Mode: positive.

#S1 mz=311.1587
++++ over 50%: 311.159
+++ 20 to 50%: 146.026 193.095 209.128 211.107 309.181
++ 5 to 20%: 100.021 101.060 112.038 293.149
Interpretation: By mass alone: 112.038 C5H6NO2+, 101.060 C5H9O2+. tR 3.7 min.

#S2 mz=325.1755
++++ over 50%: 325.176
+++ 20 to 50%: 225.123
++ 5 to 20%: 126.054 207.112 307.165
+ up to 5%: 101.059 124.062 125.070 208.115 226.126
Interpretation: Tentative composition C16H25N2O5+. A better scan would help confirm this. Estimated probability 0.70. tR 3.8 min.
Assigned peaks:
  101.059 C5H9O2+
  125.070 C6H9N2O+
  126.054 C6H8NO2+ (loss of C10H17NO3)
  207.112 C11H15N2O2+ (loss of C5H10O3)
  225.123 C11H17N2O3+ (loss of C5H8O2)
  307.165 C16H23N2O4+ (loss of H2O)
  325.176 C16H25N2O5+ precursor

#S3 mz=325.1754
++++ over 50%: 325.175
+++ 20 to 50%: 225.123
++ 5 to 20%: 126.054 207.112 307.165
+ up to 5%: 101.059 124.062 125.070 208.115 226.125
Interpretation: Likely formula C16H24N2O5 ([M+H]+, ion C16H25N2O5+). A better scan would help confirm this. Estimated probability 0.73. tR 3.8 min.
Assigned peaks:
  101.059 C5H9O2+
  125.070 C6H9N2O+
  126.054 C6H8NO2+ (loss of C10H17NO3)
  207.112 C11H15N2O2+ (loss of C5H10O3)
  225.123 C11H17N2O3+ (loss of C5H8O2)
  307.165 C16H23N2O4+ (loss of H2O)
  325.175 C16H25N2O5+ precursor

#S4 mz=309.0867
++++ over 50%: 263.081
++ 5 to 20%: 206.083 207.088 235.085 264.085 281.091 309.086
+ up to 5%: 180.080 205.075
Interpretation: Likely Flazin, O=C(O)c1cc2c([nH]c3ccccc32)c(-c2ccc(CO)o2)n1 (C17H12N2O4, [M+H]+). Likely class: Harmala alkaloids. Estimated probability 0.81. tR 4.9 min.
Chance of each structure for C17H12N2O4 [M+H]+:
  Flazin, O=C(O)c1cc2c([nH]c3ccccc32)c(-c2ccc(CO)o2)n1 0.81
  none of these 0.19
Assigned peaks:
  180.080 C13H10N+ (loss of C4H3NO4)
  205.075 C14H9N2+ (loss of C3H4O4)
  206.083 C14H10N2+•
  235.085 C15H11N2O+ (loss of C2H2O3)
  263.081 C16H11N2O2+ (loss of CH2O2)
  281.091 C16H13N2O3+ (loss of CO)
  309.086 C17H13N2O4+ precursor

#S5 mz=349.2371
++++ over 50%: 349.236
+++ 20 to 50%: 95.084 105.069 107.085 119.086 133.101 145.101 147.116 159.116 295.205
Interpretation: [M+H]+ of C21H32O4; best candidate, uncertain: Alfadolone, CC12CC(=O)C3C(CCC4CC(O)CCC43C)C1CCC2C(=O)CO. Estimated probability 0.53. tR 4.6 min.
Chance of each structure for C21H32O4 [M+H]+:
  Alfadolone, CC12CC(=O)C3C(CCC4CC(O)CCC43C)C1CCC2C(=O)CO 0.53
  CC(=O)C1(O)CCC2C3CCC4CC(O)CCC4(C)C3C(=O)CC21C 0.08
  none of these 0.39
Assigned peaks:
  95.084 C7H11+
  105.069 C8H9+
  107.085 C8H11+
  119.086 C9H11+
  133.101 C10H13+
  145.101 C11H13+
  147.116 C11H15+
  159.116 C12H15+ (loss of C9H18O4)
  295.205 C21H27O+ (loss of 3 H2O)
  349.236 C21H33O4+ precursor

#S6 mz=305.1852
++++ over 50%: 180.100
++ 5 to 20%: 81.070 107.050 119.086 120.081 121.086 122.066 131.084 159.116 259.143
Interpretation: Tentative composition C17H25N2O3+. A better scan would help confirm this. Estimated probability 0.73. tR 4.4 min.
Assigned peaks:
  81.070 C6H9+
  119.086 C9H11+ (loss of C8H14N2O3)
  120.081 C8H10N+ (loss of C9H15NO3)
  121.086 C5H13O3+ (loss of C12H12N2)
  131.084 C10H11+ (loss of C7H14N2O3)
  159.116 C12H15+ (loss of C5H10N2O3)
  180.100 C10H14NO2+ (loss of C7H11NO)
  259.143 C15H19N2O2+ (loss of C2H6O)

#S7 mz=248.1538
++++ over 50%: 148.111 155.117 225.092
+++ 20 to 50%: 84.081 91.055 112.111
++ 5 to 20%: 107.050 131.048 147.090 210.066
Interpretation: By mass alone: 84.081 C5H10N+. tR 3.9 min.

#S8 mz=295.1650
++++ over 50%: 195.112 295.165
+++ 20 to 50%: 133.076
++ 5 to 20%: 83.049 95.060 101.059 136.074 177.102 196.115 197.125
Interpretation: Tentative composition C15H23N2O4+. Estimated probability 0.61. tR 3.6 min.
Assigned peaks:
  83.049 C5H7O+
  95.060 C5H7N2+
  101.059 C5H9O2+ (loss of C10H14N2O2)
  133.076 C8H9N2+ (loss of C7H14O4)
  177.102 C10H13N2O+ (loss of C5H10O3)
  195.112 C10H15N2O2+ (loss of C5H8O2)
  295.165 C15H23N2O4+ precursor

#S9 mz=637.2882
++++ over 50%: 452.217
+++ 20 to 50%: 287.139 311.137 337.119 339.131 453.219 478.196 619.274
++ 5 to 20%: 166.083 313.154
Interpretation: Likely formula C33H40N4O9 ([M+H]+, ion C33H41N4O9+). Estimated probability 0.89. tR 4.4 min.
Chance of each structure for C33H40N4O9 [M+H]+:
  CC1=C(CCC(=O)O)C(=Cc2[nH]c(CC3NC(=O)C(C(O)CO)=C3C)c(C)c2CCC(=O)O)N=C1C=C1NC(=O)C(C)=C1CCO (in silico) 0.06
  Cc1c(C=O)[nH]c(Cc2[nH]c3c(c2C)C(=O)C(C(=O)O)C3c2[nH]c(CC3NC(=O)C(CO)C3C)c(C)c2CCC(=O)O)c1CCO (in silico) 0.04
  none of these 0.90
Assigned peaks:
  287.139 C16H19N2O3+
  311.137 C18H19N2O3+
  313.154 C18H21N2O3+
  339.131 C19H19N2O4+
  619.274 C33H39N4O8+ (loss of H2O)

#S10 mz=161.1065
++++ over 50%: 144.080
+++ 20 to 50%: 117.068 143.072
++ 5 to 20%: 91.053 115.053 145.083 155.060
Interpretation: Likely Tryptamine, NCCc1c[nH]c2ccccc12 (C10H12N2, [M+H]+). Likely class: Indoles and derivatives. Estimated probability 0.83. tR 3.3 min.
Chance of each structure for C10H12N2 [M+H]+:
  Tryptamine, NCCc1c[nH]c2ccccc12 0.83
  none of these 0.17
Assigned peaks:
  91.053 C7H7+ (loss of C3H6N2)
  115.053 C9H7+ (loss of CH6N2)
  117.068 C9H9+ (loss of CH4N2)
  143.072 C10H9N+•
  144.080 C10H10N+ (loss of NH3)

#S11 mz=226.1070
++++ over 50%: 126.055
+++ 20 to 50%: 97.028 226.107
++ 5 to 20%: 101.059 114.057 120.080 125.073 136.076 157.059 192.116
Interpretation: Likely formula C11H15NO4 ([M+H]+, ion C11H16NO4+). A better scan would help confirm this. Estimated probability 0.90. tR 3.2 min.
Chance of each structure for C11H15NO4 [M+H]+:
  5-(3-hydroxy-2-methyl-4-oxo-1-pyridinyl)pentanoic acid, Cc1c(O)c(=O)ccn1CCCCC(=O)O 0.20
  none of these 0.80
Assigned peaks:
  97.028 C5H5O2+ (loss of C6H11NO2)
  101.059 C5H9O2+ (loss of C6H7NO2)
  120.080 C8H10N+ (loss of C3H6O4)
  126.055 C6H8NO2+ (loss of C5H8O2)
  226.107 C11H16NO4+ precursor

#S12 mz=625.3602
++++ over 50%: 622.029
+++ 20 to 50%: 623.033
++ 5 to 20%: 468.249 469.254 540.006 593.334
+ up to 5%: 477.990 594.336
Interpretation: Composition C34H49N4O7+; not identified further. A better scan would help confirm this. Some main peaks are unassigned, so the spectrum may be mixed. tR 4.9 min.

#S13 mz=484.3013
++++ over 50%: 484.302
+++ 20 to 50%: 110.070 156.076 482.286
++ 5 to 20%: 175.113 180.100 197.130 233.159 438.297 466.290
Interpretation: Precursor loses H2O to 466.290. By mass alone: 110.070 C5H8N3+. tR 4.6 min.

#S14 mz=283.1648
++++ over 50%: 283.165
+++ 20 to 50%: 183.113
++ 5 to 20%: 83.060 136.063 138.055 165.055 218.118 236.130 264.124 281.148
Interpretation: By mass alone: 138.055 C7H8NO2+, 83.060 C4H7N2+. tR 3.5 min.

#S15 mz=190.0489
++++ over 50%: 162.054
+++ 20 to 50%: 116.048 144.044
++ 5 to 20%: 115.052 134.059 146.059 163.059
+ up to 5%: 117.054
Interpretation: [M+H]+ of C10H7NO3; best candidate, uncertain: Kynurenic acid, O=C(O)c1cc(=O)c2ccccc2[nH]1. Likely class: Quinolines and derivatives. Estimated probability 0.65. tR 3.5 min.
Chance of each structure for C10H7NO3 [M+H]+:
  Kynurenic acid, O=C(O)c1cc(=O)c2ccccc2[nH]1 0.65
  8-hydroxy-2-quinolinecarboxylic acid, O=C(O)c1ccc2cccc(O)c2n1 0.05
  none of these 0.30
Assigned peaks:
  116.048 C8H6N+ (loss of C2H2O3)
  134.059 C8H8NO+ (loss of C2O2)
  144.044 C9H6NO+ (loss of CH2O2)
  146.059 C9H8NO+ (loss of CO2)
  162.054 C9H8NO2+ (loss of CO)

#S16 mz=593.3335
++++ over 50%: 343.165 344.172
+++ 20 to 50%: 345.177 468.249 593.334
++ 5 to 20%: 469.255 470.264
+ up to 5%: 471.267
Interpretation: Likely formula C33H44N4O6 ([M+H]+, ion C33H45N4O6+). Likely class: Tetrapyrroles and derivatives. Estimated probability 0.88. tR 4.8 min.
Chance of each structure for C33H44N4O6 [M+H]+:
  CCC1=C(C)C(=O)NC1CC1=NC(=Cc2[nH]c(CC3NC(=O)C(CC)C3C)c(C)c2CCC(=O)O)C(CCC(=O)O)=C1C (in silico) 0.12
  CCC=C(C)C(Cc1[nH]c(C=C2N=C(CC3NC(=O)C(C)=C3CC)C(C)=C2CCC(=O)O)c(CCC(=O)O)c1C)NC=O 0.04
  none of these 0.84
Assigned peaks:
  343.165 C19H23N2O4+
  469.255 C28H37O6+ (loss of C5H8N4)
  470.264 C26H36N3O5+ (loss of C7H9NO)
  593.334 C33H45N4O6+ precursor

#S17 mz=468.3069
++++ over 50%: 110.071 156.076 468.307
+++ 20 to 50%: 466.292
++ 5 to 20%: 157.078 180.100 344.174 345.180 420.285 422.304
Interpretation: Likely formula C24H41N3O6 ([M+H]+, ion C24H42N3O6+). A better scan would help confirm this. Estimated probability 0.72. tR 4.7 min.
Chance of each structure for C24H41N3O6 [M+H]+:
  CCCCCCCCC1OOC(CCCCCCCC(=O)NC(Cc2cnc[nH]2)C(=O)O)O1 (in silico) 0.14
  none of these 0.86
Assigned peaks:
  110.071 C5H8N3+
  156.076 C6H10N3O2+
  420.285 C23H38N3O4+ (loss of CH4O2)
  468.307 C24H42N3O6+ precursor

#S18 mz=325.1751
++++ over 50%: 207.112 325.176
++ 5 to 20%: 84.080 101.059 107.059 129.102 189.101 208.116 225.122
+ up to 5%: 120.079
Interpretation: Likely formula C16H24N2O5 ([M+H]+, ion C16H25N2O5+). A better scan would help confirm this. Estimated probability 0.74. tR 3.6 min.
Assigned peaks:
  84.080 C5H10N+
  101.059 C5H9O2+
  107.059 C6H7N2+
  129.102 C6H13N2O+ (loss of C10H12O4)
  189.101 C11H13N2O+ (loss of C5H12O4)
  207.112 C11H15N2O2+ (loss of C5H10O3)
  225.122 C11H17N2O3+ (loss of C5H8O2)
  325.176 C16H25N2O5+ precursor

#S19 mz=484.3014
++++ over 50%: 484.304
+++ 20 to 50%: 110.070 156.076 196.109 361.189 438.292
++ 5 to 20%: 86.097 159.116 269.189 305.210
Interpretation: By mass alone: 159.116 C12H15+, 110.070 C5H8N3+, 86.097 C5H12N+. tR 4.7 min.

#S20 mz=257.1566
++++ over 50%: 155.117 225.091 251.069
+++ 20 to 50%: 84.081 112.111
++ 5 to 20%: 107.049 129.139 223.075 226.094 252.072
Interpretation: By mass alone: 129.139 C7H17N2+. tR 3.4 min.

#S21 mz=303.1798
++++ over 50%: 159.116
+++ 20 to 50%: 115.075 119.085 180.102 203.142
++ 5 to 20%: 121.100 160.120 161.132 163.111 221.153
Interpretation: Tentative composition C15H27O6+. Estimated probability 0.75. tR 4.2 min.
Assigned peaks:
  115.075 C6H11O2+ (loss of C9H16O4)
  119.085 C9H11+ (loss of C6H16O6)
  121.100 C9H13+ (loss of C6H14O6)
  159.116 C12H15+ (loss of C3H12O6)
  161.132 C12H17+ (loss of C3H10O6)
  163.111 C11H15O+ (loss of C4H12O5)
  203.142 C14H19O+ (loss of CH8O5)
  221.153 C14H21O2+ (loss of CH6O4)

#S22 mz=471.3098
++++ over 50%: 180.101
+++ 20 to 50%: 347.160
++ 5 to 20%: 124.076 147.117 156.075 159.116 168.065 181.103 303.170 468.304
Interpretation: By mass alone: 168.065 C8H10NO3+, 159.116 C12H15+, 156.075 C6H10N3O2+, 147.117 C11H15+, 124.076 C7H10NO+. tR 4.9 min.

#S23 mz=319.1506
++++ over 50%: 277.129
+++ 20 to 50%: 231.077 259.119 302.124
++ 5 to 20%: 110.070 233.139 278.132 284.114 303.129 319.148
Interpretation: Tentative composition C13H23N2O7+. This spectrum alone may not be enough to confirm it. Estimated probability 0.58. tR 3.6 min.
Assigned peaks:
  231.077 C12H11N2O3+ (loss of CH12O4)
  233.139 C11H21O5+ (loss of C2H2N2O2)
  277.129 C12H21O7+ (loss of CH2N2)
  319.148 C13H23N2O7+ precursor

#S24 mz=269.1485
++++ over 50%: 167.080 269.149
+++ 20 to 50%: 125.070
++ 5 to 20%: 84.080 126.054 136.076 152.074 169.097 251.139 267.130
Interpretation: Tentative composition C13H21N2O4+. Estimated probability 0.69. tR 3.4 min.
Chance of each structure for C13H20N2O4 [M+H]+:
  Cc1ncc(CO)c(CNC(C(=O)O)C(C)C)c1O 0.11
  none of these 0.89
Assigned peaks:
  84.080 C5H10N+ (loss of C8H11NO4)
  125.070 C6H9N2O+ (loss of C7H12O3)
  126.054 C6H8NO2+ (loss of C7H13NO2)
  167.080 C8H11N2O2+ (loss of C5H10O2)
  169.097 C8H13N2O2+ (loss of C5H8O2)
  251.139 C13H19N2O3+ (loss of H2O)
  269.149 C13H21N2O4+ precursor

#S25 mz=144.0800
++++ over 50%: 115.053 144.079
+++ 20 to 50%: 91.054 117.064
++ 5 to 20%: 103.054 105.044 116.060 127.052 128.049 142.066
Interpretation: Tentative composition C10H10N+. A better scan would help confirm this. Estimated probability 0.88. tR 3.3 min.
Assigned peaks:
  91.054 C7H7+ (loss of C3H3N)
  103.054 C8H7+ (loss of C2H3N)
  115.053 C9H7+ (loss of CH3N)
  128.049 C9H6N+ (loss of CH4)
  144.079 C10H10N+ precursor

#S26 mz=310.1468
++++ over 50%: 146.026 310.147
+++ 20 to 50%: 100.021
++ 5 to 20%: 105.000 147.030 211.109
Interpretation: Likely formula C16H23NO3S ([M+H]+, ion C16H24NO3S+). A better scan would help confirm this. Estimated probability 0.70. tR 3.7 min.
Chance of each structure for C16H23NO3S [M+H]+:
  CCC(C)(C)c1ccc(OCC2NC(C(=O)O)CS2)cc1 0.21
  Cc1ccc(C(C)(C)C)c(OCC2NC(C(=O)O)CS2)c1 0.04
  none of these 0.75
Assigned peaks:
  100.021 C4H6NS+
  105.000 C3H5O2S+
  146.026 C5H8NO2S+ (loss of C11H16O)
  310.147 C16H24NO3S+ precursor

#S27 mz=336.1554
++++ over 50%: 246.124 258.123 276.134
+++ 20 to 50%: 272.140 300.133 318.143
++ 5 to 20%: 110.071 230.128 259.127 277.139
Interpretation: Likely formula C16H21N3O5 ([M+H]+, ion C16H22N3O5+). Estimated probability 0.85. tR 3.5 min.
Assigned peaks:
  110.071 C5H8N3+
  230.128 C13H16N3O+ (loss of C3H6O4)
  246.124 C13H16N3O2+ (loss of C3H6O3)
  258.123 C14H16N3O2+ (loss of C2H6O3)
  272.140 C15H18N3O2+ (loss of CH2O2 + H2O)
  276.134 C14H18N3O3+ (loss of C2H4O2)
  300.133 C16H18N3O3+ (loss of 2 H2O)
  318.143 C16H20N3O4+ (loss of H2O)

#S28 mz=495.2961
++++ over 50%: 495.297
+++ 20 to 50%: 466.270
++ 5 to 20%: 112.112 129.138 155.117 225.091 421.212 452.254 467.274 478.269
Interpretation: Likely formula C28H38N4O4 ([M+H]+, ion C28H39N4O4+). Likely class: Macrolactams. Estimated probability 0.76. tR 3.8 min.
Chance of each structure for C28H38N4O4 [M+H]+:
  O=C1CC2NCCCNCCCCN(CCCN1)C(=O)CCc1ccc(O)c(c1)Oc1ccc2cc1 (in silico) 0.17
  none of these 0.83
Assigned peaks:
  112.112 C7H14N+
  129.138 C7H17N2+
  155.117 C8H15N2O+
  225.091 C15H13O2+
  421.212 C25H29N2O4+ (loss of C3H10N2)
  452.254 C26H34N3O4+ (loss of C2H5N)
  466.270 C27H36N3O4+ (loss of CH3N)
  478.269 C28H36N3O4+ (loss of NH3)
  495.297 C28H39N4O4+ precursor

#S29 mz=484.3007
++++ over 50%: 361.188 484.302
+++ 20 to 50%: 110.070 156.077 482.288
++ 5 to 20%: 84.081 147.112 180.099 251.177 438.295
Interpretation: Precursor loses CH2O2 to 438.295. By mass alone: 84.081 C5H10N+. tR 4.6 min.

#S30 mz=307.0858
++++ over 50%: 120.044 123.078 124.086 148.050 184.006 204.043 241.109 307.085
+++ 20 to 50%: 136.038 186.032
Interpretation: Likely Cc1cc(C)nc(NS(=O)(=O)c2ccc(NC=O)cc2)n1 (C13H14N4O3S, [M+H]+). Likely class: Benzene and substituted derivatives. Estimated probability 0.71. tR 3.9 min.
Chance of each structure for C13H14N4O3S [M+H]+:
  Cc1cc(C)nc(NS(=O)(=O)c2ccc(NC=O)cc2)n1 0.71
  none of these 0.29
Assigned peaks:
  120.044 C7H6NO+ (piece *c1ccc(NC=O)cc1)
  123.078 C6H9N3+•
  124.086 C6H10N3+ (piece *Nc1nc(C)cc(C)n1)
  136.038 C7H6NO2+ (loss of C6H9N3OS)
  148.050 C7H6N3O+ (loss of C6H9NO2S)
  184.006 C7H6NO3S+ (piece *S(=O)(=O)c1ccc(NC=O)cc1)
  186.032 C6H8N3O2S+ (piece *S(=O)(=O)Nc1nc(C)cc(C)n1)
  204.043 C6H10N3O3S+ (loss of C7H5N)
  241.109 C13H13N4O+ (loss of H2O2S)
  307.085 C13H15N4O3S+ precursor

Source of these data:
Source: Rattus norvegicus
MS platform: impact
Method: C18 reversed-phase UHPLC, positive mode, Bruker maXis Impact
Material: cecal content
Keywords: GNPS, Metabolomics
